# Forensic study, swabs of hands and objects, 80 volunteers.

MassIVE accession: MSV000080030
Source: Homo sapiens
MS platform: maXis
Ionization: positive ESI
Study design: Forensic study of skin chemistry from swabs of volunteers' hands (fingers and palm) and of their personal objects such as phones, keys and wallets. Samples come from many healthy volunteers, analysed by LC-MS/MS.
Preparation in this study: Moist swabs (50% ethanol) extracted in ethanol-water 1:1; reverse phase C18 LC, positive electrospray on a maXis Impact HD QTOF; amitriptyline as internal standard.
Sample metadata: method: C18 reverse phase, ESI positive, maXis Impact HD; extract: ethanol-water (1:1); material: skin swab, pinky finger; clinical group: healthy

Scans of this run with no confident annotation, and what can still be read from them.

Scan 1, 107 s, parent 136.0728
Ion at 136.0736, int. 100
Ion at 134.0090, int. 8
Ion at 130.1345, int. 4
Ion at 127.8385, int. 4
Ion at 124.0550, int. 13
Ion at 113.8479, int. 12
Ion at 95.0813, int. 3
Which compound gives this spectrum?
Tentative composition C6H11NNaO+. A better scan would help confirm this.

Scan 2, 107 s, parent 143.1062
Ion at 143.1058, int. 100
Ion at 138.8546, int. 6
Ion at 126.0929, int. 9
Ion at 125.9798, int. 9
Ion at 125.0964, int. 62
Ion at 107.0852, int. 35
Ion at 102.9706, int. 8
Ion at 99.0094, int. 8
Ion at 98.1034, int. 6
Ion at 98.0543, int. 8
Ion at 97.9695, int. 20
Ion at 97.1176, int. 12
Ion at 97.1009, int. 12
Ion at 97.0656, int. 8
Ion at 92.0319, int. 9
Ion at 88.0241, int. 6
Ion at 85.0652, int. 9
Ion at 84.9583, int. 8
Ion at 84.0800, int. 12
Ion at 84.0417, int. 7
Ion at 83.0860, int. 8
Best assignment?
Neutral losses: H2O to 125.0964, 2 H2O to 107.0852, CH2O2 to 97.1009, C2H6O to 97.0656. Low-mass fragments fit 125.0964 C8H13O+, 97.1009 C7H13+, 97.0656 C6H9O+, 85.0652 C5H9O+, 84.0800 C5H10N+, 83.0860 C6H11+. Often a marker: 84.0800 (lysine or pipecolate immonium); isomers are possible.

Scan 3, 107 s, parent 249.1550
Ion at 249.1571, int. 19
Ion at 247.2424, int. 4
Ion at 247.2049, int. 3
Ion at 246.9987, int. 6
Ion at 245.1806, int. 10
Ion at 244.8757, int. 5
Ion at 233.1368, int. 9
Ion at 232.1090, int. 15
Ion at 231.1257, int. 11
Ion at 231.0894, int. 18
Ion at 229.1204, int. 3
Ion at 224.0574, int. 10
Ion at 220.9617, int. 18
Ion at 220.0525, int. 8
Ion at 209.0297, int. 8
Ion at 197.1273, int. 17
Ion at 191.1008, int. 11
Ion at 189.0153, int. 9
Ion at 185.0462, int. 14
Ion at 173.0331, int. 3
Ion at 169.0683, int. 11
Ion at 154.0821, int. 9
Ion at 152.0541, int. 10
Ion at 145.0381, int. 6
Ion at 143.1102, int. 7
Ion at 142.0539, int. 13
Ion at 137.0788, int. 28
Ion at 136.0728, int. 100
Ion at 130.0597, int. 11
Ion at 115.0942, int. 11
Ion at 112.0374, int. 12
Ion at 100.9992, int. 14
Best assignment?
Tentative composition C12H22N2NaO2+. This ion alone may not settle the call.

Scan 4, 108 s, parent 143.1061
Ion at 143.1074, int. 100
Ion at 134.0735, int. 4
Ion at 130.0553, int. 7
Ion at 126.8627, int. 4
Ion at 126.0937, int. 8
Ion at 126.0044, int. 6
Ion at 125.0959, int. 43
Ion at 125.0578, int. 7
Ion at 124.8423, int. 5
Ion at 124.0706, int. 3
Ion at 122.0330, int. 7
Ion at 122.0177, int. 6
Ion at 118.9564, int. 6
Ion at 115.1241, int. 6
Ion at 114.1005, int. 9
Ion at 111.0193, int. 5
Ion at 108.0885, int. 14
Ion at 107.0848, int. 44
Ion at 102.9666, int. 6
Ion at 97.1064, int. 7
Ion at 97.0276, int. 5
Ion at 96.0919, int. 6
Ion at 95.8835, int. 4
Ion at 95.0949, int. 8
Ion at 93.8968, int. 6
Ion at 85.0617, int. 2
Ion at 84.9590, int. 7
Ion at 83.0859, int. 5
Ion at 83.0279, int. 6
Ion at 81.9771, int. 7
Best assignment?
Composition C8H15O2+; not identified further.

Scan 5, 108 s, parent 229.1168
Ion at 229.1158, int. 82 (precursor)
Ion at 212.1048, int. 8
Ion at 212.0353, int. 7
Ion at 211.1078, int. 26 (C10H15N2O3+)
Ion at 209.0815, int. 8
Ion at 201.1247, int. 8
Ion at 196.0905, int. 7
Ion at 193.1261, int. 7
Ion at 184.1658, int. 7
Ion at 183.1447, int. 10
Ion at 183.1113, int. 100 (C9H15N2O2+)
Ion at 182.9108, int. 8
Ion at 181.9469, int. 7
Ion at 175.0683, int. 11
Ion at 171.0958, int. 8
Ion at 169.9121, int. 8
Ion at 169.0839, int. 7
Ion at 167.8017, int. 7
Ion at 166.0552, int. 7
Ion at 155.1182, int. 16 (C8H15N2O+)
Ion at 151.0728, int. 7
Ion at 151.0459, int. 7
Ion at 149.0541, int. 10 (C4H9N2O4+)
Ion at 139.0844, int. 10
Ion at 139.0515, int. 11
Ion at 138.0828, int. 8
Ion at 133.0993, int. 7
Ion at 132.1104, int. 9
Ion at 131.0842, int. 7
Ion at 118.0849, int. 39 (C5H12NO2+)
Ion at 117.9741, int. 8
Ion at 114.0899, int. 7 (C6H12NO+)
Ion at 105.0343, int. 7
Ion at 100.1162, int. 7
Ion at 100.0784, int. 9
Ion at 86.0970, int. 7 (C5H12N+)
Identity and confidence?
Ion C10H17N2O4+, likely [M+H]+ of C10H16N2O4; structure open. Estimated probability 0.82.
Candidates for C10H16N2O4 [M+H]+, with the chance of each: 0.21 Pyroglutamylvaline, CC(C)C(NC(=O)C1CCC(=O)N1)C(=O)O | 0.79 other

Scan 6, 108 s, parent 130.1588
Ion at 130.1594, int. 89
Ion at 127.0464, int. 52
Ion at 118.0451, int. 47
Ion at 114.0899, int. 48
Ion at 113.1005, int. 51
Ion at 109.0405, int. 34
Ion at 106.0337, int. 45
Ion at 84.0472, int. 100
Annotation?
Tentative composition C8H20N+. Some main peaks are unassigned, so the spectrum may be mixed.

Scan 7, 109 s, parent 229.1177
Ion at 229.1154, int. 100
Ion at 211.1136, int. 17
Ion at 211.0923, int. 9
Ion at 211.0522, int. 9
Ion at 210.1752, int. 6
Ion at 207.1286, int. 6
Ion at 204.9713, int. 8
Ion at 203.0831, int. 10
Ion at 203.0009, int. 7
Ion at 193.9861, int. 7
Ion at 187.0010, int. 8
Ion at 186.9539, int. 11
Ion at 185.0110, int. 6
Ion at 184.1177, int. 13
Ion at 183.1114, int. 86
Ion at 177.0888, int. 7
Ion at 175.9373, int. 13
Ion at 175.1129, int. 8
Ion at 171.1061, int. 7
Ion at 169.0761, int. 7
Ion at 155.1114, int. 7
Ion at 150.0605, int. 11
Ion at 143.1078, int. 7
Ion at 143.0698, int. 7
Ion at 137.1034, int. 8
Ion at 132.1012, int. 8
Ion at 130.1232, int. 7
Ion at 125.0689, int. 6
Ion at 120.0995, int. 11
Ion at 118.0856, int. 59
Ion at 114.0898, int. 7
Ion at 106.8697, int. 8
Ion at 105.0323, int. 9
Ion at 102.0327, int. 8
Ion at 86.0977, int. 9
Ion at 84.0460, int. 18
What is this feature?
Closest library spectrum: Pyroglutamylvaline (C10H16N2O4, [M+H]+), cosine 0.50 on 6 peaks; too weak to name it. Formula candidates: C10H17N2O4+, score 0.57. If right, neutral C10H16N2O4, [M+H]+. Under C10H17N2O4+: fragments: 183.1114 C9H15N2O2+, 143.0698 C7H11O3+, 132.1012 C6H14NO2+, 130.1232 C7H16NO+, 118.0856 C5H12NO2+, 114.0898 C6H12NO+, 105.0323 C7H5O+, 102.0327 C7H4N+. Neutral losses: CH2O2 to 183.1114.

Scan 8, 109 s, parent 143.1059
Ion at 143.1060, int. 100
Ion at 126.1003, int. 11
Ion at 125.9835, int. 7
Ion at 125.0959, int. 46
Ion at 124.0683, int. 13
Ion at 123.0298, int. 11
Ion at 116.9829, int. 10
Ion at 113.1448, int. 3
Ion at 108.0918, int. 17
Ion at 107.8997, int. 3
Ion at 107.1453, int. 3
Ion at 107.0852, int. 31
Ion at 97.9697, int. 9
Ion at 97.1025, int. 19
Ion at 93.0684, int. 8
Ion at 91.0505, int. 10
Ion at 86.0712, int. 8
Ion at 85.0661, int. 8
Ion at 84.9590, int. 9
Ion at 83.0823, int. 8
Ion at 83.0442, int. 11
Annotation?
Composition C8H15O2+; not identified further. A better scan would help confirm this.

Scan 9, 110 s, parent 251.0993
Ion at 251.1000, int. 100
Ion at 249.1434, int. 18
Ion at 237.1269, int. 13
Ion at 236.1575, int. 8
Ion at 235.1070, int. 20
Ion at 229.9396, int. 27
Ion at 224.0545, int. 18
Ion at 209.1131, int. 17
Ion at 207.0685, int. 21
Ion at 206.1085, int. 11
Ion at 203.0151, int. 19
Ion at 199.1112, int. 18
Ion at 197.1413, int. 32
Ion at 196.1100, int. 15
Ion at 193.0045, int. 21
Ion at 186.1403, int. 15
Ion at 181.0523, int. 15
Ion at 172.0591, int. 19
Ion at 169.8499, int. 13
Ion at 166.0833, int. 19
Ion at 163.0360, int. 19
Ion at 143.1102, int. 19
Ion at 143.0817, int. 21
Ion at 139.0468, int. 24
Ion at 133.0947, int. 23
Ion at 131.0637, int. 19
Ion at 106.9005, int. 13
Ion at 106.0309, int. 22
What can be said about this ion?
Composition C10H16N2NaO4+; not identified further. This ion alone may not settle the call. Some main peaks are unassigned, so the spectrum may be mixed.

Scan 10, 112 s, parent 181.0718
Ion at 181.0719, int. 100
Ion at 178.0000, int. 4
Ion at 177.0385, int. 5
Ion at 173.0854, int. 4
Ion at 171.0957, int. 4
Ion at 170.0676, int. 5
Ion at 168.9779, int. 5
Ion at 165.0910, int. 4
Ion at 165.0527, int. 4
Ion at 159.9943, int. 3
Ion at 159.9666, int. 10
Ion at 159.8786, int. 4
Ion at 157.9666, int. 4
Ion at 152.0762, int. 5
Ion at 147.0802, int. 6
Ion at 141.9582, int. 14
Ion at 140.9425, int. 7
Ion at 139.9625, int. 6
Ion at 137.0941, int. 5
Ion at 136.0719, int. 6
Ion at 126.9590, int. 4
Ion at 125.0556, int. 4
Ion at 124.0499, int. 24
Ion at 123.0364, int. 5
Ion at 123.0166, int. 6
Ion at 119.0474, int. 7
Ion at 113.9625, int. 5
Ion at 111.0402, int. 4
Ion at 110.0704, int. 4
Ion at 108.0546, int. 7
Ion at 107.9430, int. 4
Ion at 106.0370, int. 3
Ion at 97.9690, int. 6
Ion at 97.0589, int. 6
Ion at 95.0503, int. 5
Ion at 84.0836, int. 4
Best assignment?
Tentative composition C7H9N4O2+.

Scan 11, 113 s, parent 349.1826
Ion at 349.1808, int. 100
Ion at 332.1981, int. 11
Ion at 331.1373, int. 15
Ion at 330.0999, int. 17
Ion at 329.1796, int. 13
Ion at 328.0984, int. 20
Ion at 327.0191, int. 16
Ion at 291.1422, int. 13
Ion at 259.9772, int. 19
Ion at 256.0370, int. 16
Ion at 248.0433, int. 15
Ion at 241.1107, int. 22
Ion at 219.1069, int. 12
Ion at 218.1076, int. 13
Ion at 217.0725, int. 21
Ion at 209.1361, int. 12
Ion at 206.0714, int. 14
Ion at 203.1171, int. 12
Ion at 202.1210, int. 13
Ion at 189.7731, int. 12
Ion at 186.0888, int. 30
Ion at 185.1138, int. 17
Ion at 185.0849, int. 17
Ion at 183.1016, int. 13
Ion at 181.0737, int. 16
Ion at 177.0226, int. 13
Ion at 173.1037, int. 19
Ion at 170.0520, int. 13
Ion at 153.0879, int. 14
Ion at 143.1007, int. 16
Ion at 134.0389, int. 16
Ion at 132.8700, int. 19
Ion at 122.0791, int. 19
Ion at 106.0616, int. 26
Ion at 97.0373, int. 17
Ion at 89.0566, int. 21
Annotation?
Tentative composition C14H30NaO8+. This ion alone may not settle the call. Some main peaks are unassigned, so the spectrum may be mixed.

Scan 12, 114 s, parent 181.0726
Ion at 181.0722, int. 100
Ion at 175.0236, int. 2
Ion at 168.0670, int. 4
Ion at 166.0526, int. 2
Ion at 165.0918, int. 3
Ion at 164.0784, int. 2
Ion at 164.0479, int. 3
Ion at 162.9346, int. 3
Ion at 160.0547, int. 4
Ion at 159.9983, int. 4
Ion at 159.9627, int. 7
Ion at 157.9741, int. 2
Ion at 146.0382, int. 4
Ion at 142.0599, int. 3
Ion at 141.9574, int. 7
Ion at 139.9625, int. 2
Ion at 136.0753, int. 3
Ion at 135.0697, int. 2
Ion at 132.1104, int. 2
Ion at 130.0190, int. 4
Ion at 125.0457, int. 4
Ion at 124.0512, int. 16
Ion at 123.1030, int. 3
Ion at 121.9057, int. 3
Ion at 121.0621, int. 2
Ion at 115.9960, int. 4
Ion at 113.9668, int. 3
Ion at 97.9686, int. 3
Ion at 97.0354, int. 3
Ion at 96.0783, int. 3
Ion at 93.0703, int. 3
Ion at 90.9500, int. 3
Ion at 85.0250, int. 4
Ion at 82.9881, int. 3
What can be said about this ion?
Tentative composition C7H9N4O2+. A better scan would help confirm this.

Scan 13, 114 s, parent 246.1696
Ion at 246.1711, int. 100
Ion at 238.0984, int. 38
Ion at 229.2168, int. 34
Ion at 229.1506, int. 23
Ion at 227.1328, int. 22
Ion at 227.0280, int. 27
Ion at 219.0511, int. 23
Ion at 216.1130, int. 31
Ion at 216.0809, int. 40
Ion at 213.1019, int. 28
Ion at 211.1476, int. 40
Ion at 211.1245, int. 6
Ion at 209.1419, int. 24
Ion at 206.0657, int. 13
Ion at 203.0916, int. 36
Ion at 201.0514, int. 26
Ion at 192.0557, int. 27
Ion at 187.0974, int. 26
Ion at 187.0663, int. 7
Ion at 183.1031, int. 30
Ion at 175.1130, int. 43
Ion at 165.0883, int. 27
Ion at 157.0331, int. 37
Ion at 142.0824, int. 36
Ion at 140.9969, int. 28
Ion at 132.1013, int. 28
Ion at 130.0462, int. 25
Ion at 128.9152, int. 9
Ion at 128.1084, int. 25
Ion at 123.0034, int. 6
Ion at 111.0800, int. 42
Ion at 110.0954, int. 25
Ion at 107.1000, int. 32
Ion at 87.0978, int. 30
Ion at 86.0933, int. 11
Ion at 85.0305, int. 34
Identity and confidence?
Tentative composition C12H24NO4+. Some main peaks are unassigned, so the spectrum may be mixed.

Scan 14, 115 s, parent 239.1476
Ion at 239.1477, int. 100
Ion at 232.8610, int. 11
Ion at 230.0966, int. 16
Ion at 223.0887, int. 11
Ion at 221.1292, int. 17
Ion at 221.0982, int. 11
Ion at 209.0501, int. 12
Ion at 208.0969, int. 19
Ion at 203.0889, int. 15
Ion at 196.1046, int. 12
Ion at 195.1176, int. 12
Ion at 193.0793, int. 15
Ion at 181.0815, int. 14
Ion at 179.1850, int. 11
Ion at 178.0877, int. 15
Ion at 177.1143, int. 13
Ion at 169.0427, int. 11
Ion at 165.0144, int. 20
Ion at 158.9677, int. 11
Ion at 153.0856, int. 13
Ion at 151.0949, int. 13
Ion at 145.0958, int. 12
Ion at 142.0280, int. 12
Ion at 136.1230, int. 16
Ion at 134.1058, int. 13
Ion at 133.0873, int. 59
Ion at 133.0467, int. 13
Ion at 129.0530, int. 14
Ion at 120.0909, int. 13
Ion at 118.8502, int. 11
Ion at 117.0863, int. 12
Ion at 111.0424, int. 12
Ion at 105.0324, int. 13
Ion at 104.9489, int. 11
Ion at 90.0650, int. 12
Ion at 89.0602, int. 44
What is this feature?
Tentative composition C10H23O6+. Some main peaks are unassigned, so the spectrum may be mixed.

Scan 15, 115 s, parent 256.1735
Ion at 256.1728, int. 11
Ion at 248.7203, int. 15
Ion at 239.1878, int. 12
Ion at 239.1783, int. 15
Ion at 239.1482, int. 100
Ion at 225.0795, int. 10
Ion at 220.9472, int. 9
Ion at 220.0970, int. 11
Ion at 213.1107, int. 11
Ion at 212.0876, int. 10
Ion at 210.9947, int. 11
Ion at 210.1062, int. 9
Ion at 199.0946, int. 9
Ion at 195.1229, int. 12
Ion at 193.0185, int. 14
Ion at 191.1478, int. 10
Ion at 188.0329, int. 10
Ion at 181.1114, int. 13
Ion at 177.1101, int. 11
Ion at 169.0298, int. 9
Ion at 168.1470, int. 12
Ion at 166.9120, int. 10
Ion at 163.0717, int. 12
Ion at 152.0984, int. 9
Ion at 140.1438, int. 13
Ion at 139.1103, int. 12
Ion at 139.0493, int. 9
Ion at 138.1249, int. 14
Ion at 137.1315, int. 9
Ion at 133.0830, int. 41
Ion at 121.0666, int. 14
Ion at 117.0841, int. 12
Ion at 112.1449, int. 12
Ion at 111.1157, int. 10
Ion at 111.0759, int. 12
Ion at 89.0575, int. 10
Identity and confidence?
Neutral losses: NH3 to 239.1482. Low-mass fragments fit 140.1438 C9H18N+, 137.1315 C10H17+, 111.1157 C8H15+.
